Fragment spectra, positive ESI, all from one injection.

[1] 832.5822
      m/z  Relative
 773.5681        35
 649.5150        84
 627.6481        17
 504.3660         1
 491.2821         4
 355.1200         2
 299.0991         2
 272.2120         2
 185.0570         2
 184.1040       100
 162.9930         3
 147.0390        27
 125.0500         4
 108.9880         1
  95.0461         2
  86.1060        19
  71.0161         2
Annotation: Ion formula probably C46H84NNaO8P+. RT = 25.6 min

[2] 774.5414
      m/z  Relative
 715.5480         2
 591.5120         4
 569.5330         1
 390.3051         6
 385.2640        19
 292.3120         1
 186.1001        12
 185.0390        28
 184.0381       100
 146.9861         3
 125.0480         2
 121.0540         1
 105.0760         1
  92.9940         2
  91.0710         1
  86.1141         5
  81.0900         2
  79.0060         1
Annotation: Ion formula probably C45H77NO7P+. A better scan would help confirm this. RT = 25.7 min

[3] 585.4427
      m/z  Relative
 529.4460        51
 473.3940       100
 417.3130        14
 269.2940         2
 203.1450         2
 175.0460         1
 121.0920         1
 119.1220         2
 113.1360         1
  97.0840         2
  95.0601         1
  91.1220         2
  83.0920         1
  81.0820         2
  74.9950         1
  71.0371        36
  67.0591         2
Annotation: Ion formula probably C37H62O3P+. A better scan would help confirm this. RT = 25.7 min

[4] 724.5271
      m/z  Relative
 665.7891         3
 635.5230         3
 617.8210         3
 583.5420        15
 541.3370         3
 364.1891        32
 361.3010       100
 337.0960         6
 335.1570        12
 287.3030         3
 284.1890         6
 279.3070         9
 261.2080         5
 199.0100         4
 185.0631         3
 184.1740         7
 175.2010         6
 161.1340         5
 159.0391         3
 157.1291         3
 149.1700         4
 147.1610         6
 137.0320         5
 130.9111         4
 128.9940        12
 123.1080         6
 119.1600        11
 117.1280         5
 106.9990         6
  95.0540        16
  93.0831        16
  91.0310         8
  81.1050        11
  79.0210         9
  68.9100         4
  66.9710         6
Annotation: Fragments: 583.5420 C40H71O2+, 364.1891 C23H26NO3+, 128.9940 CH6O5P+. A weak lead: PE 36:3, C41H76NO8P, [M+H-H2O]+. RT = 25.7 min

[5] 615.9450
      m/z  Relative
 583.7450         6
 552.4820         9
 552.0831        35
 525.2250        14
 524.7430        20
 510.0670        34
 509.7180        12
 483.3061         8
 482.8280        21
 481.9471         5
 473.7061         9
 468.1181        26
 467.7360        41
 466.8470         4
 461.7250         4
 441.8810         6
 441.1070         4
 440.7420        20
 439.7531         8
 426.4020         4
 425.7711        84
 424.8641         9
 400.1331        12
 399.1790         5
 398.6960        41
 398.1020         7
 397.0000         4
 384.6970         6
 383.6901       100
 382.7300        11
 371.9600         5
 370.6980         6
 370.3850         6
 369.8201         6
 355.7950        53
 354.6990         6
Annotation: Reads as inorganic or metal-containing ion. RT = 25.7 min

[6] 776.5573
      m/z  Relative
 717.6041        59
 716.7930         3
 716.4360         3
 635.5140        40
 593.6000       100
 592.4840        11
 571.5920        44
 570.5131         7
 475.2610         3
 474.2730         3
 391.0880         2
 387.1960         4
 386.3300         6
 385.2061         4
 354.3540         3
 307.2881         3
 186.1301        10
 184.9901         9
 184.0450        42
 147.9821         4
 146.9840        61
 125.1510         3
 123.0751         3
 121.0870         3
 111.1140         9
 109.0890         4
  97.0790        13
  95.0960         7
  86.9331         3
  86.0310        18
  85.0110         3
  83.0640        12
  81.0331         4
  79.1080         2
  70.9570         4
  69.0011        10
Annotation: Ion formula probably C45H79NO7P+. RT = 25.7 min

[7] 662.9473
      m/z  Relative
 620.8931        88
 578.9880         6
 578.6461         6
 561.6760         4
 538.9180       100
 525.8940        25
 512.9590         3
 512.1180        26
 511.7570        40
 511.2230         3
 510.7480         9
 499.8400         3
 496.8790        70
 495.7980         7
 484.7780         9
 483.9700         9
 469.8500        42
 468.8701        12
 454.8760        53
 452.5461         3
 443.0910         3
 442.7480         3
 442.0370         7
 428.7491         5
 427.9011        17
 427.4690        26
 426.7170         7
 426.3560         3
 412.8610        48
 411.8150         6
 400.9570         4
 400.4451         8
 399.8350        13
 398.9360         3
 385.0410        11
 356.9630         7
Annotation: Reads as inorganic or metal-containing ion. RT = 25.7 min

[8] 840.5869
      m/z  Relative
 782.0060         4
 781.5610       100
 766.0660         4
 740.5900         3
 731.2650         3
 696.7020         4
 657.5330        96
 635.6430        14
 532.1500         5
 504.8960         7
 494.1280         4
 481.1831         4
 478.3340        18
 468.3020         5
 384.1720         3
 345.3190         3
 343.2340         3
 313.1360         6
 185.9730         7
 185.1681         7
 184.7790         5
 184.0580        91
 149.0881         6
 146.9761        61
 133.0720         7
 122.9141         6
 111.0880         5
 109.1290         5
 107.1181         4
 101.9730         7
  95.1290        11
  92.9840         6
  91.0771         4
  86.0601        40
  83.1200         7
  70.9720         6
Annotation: Ion formula probably C48H84NNaO7P+. Another ion of the same compound would help confirm this. RT = 25.7 min

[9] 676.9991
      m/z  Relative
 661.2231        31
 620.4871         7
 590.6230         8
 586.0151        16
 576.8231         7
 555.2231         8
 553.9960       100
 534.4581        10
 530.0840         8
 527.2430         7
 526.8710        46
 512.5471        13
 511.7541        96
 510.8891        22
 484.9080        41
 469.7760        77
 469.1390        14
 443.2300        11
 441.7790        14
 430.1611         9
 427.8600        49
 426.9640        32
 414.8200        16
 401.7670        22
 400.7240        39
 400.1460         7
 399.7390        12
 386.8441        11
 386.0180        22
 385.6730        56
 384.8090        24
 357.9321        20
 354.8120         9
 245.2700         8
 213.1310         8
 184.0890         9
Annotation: Reads as inorganic or metal-containing ion. RT = 25.7 min

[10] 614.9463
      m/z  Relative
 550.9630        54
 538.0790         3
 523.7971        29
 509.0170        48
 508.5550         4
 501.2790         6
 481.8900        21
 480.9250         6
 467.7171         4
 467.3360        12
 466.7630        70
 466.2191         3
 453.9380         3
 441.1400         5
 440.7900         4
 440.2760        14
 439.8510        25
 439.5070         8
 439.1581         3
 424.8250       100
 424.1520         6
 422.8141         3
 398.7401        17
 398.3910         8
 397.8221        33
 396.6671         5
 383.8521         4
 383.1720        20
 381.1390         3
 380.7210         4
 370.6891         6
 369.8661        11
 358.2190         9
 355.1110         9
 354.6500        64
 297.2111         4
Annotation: Reads as inorganic or metal-containing ion. RT = 25.7 min

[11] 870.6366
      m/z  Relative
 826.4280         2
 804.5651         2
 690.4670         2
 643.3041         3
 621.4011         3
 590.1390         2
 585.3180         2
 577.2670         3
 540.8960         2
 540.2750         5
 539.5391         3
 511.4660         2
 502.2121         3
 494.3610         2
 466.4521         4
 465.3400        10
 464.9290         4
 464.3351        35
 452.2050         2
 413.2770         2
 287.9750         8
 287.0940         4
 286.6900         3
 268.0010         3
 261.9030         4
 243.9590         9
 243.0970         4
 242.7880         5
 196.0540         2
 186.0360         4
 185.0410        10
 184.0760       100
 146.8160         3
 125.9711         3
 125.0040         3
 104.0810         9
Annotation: Ion formula probably C52H89NO7P+. Likely class: Glycerophospholipids. RT = 25.7 min

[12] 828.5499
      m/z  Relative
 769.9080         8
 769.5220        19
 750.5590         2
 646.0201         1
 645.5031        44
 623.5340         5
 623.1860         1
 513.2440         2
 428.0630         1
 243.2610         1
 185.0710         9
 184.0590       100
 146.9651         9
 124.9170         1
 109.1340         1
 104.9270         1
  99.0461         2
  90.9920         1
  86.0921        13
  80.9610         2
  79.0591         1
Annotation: Ion formula probably C48H79NO8P+. A better scan would help confirm this. RT = 25.7 min

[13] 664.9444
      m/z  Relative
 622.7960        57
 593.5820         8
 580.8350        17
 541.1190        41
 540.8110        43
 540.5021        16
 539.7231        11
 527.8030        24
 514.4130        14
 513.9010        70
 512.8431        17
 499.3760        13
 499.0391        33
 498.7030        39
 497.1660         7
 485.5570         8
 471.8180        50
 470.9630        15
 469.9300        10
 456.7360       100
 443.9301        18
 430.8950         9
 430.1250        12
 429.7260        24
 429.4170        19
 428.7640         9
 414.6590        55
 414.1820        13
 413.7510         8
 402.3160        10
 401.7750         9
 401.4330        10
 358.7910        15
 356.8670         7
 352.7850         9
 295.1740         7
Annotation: Reads as inorganic or metal-containing ion. RT = 25.7 min

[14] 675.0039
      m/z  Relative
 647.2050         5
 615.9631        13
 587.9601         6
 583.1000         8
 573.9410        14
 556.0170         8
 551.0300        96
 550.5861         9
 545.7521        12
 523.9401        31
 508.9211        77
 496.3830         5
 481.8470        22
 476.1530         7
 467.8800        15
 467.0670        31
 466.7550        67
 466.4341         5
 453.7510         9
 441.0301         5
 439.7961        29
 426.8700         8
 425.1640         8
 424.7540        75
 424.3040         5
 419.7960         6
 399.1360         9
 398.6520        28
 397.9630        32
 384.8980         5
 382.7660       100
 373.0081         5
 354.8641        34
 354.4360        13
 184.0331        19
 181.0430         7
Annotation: Reads as inorganic or metal-containing ion. RT = 25.7 min

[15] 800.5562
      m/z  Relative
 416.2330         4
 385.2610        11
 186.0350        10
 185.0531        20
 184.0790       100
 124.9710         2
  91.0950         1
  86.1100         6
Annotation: Ion formula probably C42H84KNO8P+. Another ion of the same compound would help confirm this. RT = 25.7 min

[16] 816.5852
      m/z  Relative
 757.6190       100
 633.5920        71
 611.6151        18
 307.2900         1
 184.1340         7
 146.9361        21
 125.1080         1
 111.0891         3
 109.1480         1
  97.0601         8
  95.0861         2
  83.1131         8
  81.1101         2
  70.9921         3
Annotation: Ion formula probably C46H84NNaO7P+. A better scan would help confirm this. RT = 25.7 min

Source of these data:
Species: Homo sapiens
MS platform: Orbitrap Eclipse
This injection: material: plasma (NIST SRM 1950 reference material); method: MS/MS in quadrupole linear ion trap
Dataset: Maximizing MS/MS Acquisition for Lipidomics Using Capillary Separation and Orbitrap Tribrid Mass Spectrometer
